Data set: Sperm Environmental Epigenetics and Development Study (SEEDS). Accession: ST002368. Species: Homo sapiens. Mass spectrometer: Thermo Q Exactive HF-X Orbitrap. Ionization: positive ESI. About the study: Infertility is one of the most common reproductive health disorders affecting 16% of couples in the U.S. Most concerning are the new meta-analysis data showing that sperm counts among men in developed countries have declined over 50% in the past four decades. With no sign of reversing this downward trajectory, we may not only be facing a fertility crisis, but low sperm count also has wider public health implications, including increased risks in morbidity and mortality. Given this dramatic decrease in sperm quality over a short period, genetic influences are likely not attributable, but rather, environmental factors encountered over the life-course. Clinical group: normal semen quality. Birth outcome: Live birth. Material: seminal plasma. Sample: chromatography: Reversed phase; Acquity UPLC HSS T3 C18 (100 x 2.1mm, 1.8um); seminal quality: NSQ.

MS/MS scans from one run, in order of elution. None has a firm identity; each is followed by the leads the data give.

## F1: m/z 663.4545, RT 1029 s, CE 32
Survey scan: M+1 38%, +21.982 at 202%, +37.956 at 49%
strong (>30%): 327.078 [C18H16O4P+] 383.141 [C22H24O4P+] 439.203 [C26H32O4P+] 495.265 [C30H40O4P+ (loss of C12H24)] 551.331 [C34H48O4P+ (loss of C8H16)] 607.391 [C38H56O4P+ (loss of C4H8)]
medium (5-30%): 55.026 57.070 [C4H9+] 663.445
weak (<5%): 70.935 80.948 251.047 495.099 496.279
-> Likely Tris(2,4-di-tert-butylphenyl)phosphate, CC(C)(C)c1ccc(OP(=O)(Oc2ccc(C(C)(C)C)cc2C(C)(C)C)Oc2ccc(C(C)(C)C)cc2C(C)(C)C)c(C(C)(C)C)c1 or a close isomer (C42H63O4P, [M+H]+). Class: Organic phosphoric acids and derivatives. Estimated probability 0.72.
Chance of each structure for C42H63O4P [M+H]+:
Tris(2,4-di-tert-butylphenyl)phosphate, CC(C)(C)c1ccc(OP(=O)(Oc2ccc(C(C)(C)C)cc2C(C)(C)C)Oc2ccc(C(C)(C)C)cc2C(C)(C)C)c(C(C)(C)C)c1, p=0.38
tris(3,5-ditert-butylphenyl) phosphate, CC(C)(C)c1cc(OP(=O)(Oc2cc(C(C)(C)C)cc(C(C)(C)C)c2)Oc2cc(C(C)(C)C)cc(C(C)(C)C)c2)cc(C(C)(C)C)c1, p=0.04
something else, p=0.58

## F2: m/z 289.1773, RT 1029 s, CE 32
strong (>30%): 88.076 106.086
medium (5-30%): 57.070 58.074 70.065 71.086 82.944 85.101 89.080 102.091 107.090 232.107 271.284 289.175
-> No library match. No formula scored well. Small ions: 106.086 C4H12NO2+, 88.076 C4H10NO+, 85.101 C6H13+, 71.086 C5H11+, 70.065 C4H8N+, 57.070 C4H9+. The spectrum may be mixed.

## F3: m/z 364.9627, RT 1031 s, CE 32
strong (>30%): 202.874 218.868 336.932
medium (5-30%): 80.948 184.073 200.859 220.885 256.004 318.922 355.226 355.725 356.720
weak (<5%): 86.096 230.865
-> Likely inorganic or metal-containing ion. Estimated probability 0.80. The spectrum may be mixed.

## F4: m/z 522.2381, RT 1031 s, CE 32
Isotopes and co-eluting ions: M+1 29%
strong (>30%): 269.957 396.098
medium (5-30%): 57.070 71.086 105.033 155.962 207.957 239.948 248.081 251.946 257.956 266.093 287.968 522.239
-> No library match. No formula scored well. Small ions: 71.086 C5H11+, 57.070 C4H9+.

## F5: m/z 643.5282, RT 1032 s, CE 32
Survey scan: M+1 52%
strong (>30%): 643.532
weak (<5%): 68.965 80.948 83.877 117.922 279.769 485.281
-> Likely inorganic or metal-containing ion. Estimated probability 0.65.

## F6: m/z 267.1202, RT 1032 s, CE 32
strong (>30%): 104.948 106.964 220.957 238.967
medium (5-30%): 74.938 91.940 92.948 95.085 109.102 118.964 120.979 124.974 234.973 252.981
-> Ion formula probably C12H20NaO5+. This spectrum alone may not be enough to confirm it. Some main peaks are unassigned, so the spectrum may be mixed. The spectrum may be mixed.

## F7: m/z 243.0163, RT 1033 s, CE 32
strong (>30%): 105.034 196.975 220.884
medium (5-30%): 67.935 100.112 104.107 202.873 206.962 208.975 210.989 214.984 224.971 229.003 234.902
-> Likely inorganic or metal-containing ion. Estimated probability 0.80. The spectrum may be mixed.

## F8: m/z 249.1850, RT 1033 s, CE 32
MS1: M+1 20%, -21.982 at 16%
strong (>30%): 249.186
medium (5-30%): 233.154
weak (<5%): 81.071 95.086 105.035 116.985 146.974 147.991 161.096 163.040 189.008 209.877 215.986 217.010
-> Ion formula probably C16H25O2+. A better scan would help confirm this.

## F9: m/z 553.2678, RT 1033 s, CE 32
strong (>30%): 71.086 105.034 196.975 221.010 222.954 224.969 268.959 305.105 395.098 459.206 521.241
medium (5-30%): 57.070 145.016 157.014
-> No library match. No formula scored well. Neutral losses: CH4O to 521.241. Small ions: 71.086 C5H11+, 57.070 C4H9+. The spectrum may be mixed.

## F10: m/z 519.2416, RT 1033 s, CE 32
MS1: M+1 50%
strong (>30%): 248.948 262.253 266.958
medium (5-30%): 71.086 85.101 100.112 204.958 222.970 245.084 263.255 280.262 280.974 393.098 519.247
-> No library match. No formula scored well. Small ions: 100.112 C6H14N+, 85.101 C6H13+, 71.086 C5H11+.

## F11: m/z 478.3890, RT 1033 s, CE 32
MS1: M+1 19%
strong (>30%): 60.081 [C3H10N+]
medium (5-30%): 59.061 60.056 80.948 90.976 302.799
-> Ion formula probably C29H52NO4+. A better scan would help confirm this. Estimated probability 0.82.

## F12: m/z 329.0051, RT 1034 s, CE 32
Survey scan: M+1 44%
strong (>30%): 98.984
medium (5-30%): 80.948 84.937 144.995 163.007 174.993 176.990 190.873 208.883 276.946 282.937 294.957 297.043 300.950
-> Likely inorganic or metal-containing ion. Estimated probability 0.80.

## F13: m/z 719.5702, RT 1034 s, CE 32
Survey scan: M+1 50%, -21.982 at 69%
strong (>30%): 184.073 [C5H15NO4P+]
medium (5-30%): 86.096 [C5H12N+] 125.000 [C2H6O4P+]
weak (<5%): 60.081 104.107 465.348
-> Likely formula C39H79N2O7P ([M+H]+, ion C39H80N2O7P+). Estimated probability 0.87.

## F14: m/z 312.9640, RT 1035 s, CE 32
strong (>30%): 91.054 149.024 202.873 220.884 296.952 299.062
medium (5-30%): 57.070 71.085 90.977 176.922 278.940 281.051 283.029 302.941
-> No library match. No formula scored well. Small ions: 91.054 C7H7+, 71.085 C5H11+, 57.070 C4H9+. The spectrum may be mixed.

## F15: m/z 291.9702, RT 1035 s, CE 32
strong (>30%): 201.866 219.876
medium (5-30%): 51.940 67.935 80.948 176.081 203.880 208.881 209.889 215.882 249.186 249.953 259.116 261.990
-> Likely inorganic or metal-containing ion. Estimated probability 0.80.

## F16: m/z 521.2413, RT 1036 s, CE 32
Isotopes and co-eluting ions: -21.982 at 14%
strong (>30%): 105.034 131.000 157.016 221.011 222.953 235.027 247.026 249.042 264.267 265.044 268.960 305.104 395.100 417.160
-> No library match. No formula scored well.

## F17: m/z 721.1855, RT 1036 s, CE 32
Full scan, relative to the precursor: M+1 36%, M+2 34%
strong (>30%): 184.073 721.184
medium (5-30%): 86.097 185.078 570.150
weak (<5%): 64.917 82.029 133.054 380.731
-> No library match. No formula scored well. Small ions: 86.097 C5H12N+, 82.029 C4H4NO+.

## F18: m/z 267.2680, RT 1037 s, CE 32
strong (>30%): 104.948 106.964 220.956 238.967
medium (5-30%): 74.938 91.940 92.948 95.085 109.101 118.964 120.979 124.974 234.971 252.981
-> Ion formula probably C18H35O+. Some main peaks are unassigned, so the spectrum may be mixed. The spectrum may be mixed.

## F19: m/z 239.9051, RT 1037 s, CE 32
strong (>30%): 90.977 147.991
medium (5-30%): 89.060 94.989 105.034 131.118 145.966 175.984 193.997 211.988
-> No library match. No formula scored well. The spectrum may be mixed.

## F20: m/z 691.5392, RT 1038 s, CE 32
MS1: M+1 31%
strong (>30%): 184.073 [C5H15NO4P+]
medium (5-30%): 86.097 [C5H12N+] 125.000 [C2H6O4P+]
weak (<5%): 60.081 80.948 104.107 216.195 302.794 426.862
-> Likely formula C37H75N2O7P ([M+H]+, ion C37H76N2O7P+). Estimated probability 0.79.

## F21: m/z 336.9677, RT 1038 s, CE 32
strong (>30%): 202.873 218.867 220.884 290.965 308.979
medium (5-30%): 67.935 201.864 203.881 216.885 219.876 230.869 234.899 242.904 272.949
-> Likely inorganic or metal-containing ion. Estimated probability 0.80. The spectrum may be mixed.

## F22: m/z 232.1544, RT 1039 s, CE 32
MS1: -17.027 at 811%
strong (>30%): 143.070 [C7H11O3+ (loss of C4H11NO)] 232.156 [C11H22NO4+ (precursor)]
medium (5-30%): 82.945 99.044 [C5H7O2+ (loss of C6H15NO2)] 100.112 [C6H14N+ (loss of C5H8O4)] 124.971 143.107 [C8H15O2+ (loss of C3H7NO2)] 167.953 174.127 189.934 217.084
weak (<5%): 118.123 [C6H16NO+ (loss of C5H6O3)] 146.996 171.924
-> Ion formula probably C11H22NO4+. Estimated probability 0.68.

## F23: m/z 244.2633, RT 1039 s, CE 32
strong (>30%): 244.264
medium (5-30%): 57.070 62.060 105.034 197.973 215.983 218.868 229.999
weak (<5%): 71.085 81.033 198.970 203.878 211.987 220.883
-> Likely formula C15H33NO ([M+H]+, ion C15H34NO+). The spectrum may be mixed.

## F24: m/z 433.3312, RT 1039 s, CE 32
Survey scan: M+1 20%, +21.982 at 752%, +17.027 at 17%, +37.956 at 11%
strong (>30%): 57.070 [C4H9+] 71.086 [C5H11+] 85.101 [C6H13+] 149.024 [C8H5O3+]
medium (5-30%): 80.948 82.945 90.977 234.189 404.916
weak (<5%): 127.147 [C9H19+]
-> Likely formula C27H44O4 ([M+H]+, ion C27H45O4+). Class: Benzene and substituted derivatives. Estimated probability 0.91.
Chance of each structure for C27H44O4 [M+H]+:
CC(C)CCCCCCCOC(=O)c1ccccc1C(=O)OCCCCCCC(C)C, p=0.14
2-O-decyl 1-O-nonyl benzene-1,2-dicarboxylate, CCCCCCCCCCOC(=O)c1ccccc1C(=O)OCCCCCCCCC, p=0.09
something else, p=0.77

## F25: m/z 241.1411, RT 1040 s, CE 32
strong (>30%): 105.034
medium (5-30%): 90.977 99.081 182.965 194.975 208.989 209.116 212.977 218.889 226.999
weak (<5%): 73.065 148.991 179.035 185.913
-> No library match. No formula scored well. Small ions: 99.081 C6H11O+. The spectrum may be mixed.

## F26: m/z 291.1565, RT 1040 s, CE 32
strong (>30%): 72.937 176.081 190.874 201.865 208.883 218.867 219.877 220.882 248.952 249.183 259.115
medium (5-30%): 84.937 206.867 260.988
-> Likely inorganic or metal-containing ion. Estimated probability 0.80. The spectrum may be mixed.

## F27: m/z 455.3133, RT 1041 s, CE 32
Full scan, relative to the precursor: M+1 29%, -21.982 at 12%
strong (>30%): 455.313 [C27H44NaO4+ (precursor)]
weak (<5%): 171.005 315.158 329.174 [C18H26NaO4+ (loss of C9H18)]
-> Tentatively 1-O-decyl 2-O-(7-methyloctyl) benzene-1,2-dicarboxylate, CCCCCCCCCCOC(=O)c1ccccc1C(=O)OCCCCCCC(C)C or a related isomer (C27H44O4, [M+Na]+). Class: Benzene and substituted derivatives. Estimated probability 0.51.
Chance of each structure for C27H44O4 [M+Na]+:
2-O-decyl 1-O-nonyl benzene-1,2-dicarboxylate, CCCCCCCCCCOC(=O)c1ccccc1C(=O)OCCCCCCCCC, p=0.29
CC(C)CCCCCCCOC(=O)c1ccccc1C(=O)OCCCCCCC(C)C, p=0.09
2-O-(8-methylnonyl) 1-O-nonyl benzene-1,2-dicarboxylate, CCCCCCCCCOC(=O)c1ccccc1C(=O)OCCCCCCCC(C)C, p=0.08
1-O-decyl 2-O-(7-methyloctyl) benzene-1,2-dicarboxylate, CCCCCCCCCCOC(=O)c1ccccc1C(=O)OCCCCCCC(C)C, p=0.05
something else, p=0.49

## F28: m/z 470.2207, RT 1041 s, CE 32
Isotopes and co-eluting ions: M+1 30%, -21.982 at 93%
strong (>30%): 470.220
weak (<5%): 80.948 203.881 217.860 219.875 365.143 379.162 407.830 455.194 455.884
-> Ion formula C30H29N3NaO+; adduct and structure open. Another ion of the same compound would help confirm this.

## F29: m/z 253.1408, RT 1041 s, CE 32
strong (>30%): 87.081 [C5H11O+ (loss of C7H11NaO3)] 197.118 [C11H17O3+ (loss of CH5NaO)] 253.142 [C12H22NaO4+ (precursor)]
medium (5-30%): 57.070 [C4H9+ (loss of C8H13NaO4)] 74.938 98.984 141.055 [C7H9O3+ (loss of C5H13NaO)] 163.007 175.008 179.107 [C11H15O2+ (loss of CH7NaO2)] 210.885 211.883 221.117 228.895
-> Ion formula probably C12H22NaO4+. This spectrum alone may not be enough to confirm it. Estimated probability 0.72. The spectrum may be mixed.
